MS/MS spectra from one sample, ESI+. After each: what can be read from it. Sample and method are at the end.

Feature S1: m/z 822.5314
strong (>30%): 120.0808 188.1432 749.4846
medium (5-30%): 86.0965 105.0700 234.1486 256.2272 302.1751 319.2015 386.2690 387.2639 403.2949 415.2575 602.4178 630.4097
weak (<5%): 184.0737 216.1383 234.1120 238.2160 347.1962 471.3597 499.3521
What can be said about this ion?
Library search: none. Formula: undetermined. Low-mass fragments fit 120.0808 C8H10N+, 105.0700 C8H9+, 86.0965 C5H12N+. tR 468 s.

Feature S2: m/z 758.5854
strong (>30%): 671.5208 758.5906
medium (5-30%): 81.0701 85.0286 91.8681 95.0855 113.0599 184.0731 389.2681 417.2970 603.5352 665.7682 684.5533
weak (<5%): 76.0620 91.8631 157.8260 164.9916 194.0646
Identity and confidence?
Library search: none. Formula: undetermined. Low-mass fragments fit 113.0599 C6H9O2+, 95.0855 C7H11+, 85.0286 C4H5O2+, 81.0701 C6H9+. tR 469 s.

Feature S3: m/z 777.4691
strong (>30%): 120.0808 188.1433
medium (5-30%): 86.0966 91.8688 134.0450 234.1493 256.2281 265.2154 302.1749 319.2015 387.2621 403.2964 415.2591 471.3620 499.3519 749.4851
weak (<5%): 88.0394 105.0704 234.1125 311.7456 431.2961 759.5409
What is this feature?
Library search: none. Formula: undetermined. Low-mass fragments fit 120.0808 C8H10N+, 86.0966 C5H12N+. tR 474 s.

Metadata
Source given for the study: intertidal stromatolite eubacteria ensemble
Mass spectrometer: Q Exactive
Study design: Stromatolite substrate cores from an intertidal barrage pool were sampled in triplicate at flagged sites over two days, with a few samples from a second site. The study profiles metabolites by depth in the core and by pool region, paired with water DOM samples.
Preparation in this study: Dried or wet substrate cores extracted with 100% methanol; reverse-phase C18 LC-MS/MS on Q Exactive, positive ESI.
Time: day 2
Setting: Middle of pool
Core depth: middle
Material: stromatolite substrate core
Extract: methanol (100%)
Method: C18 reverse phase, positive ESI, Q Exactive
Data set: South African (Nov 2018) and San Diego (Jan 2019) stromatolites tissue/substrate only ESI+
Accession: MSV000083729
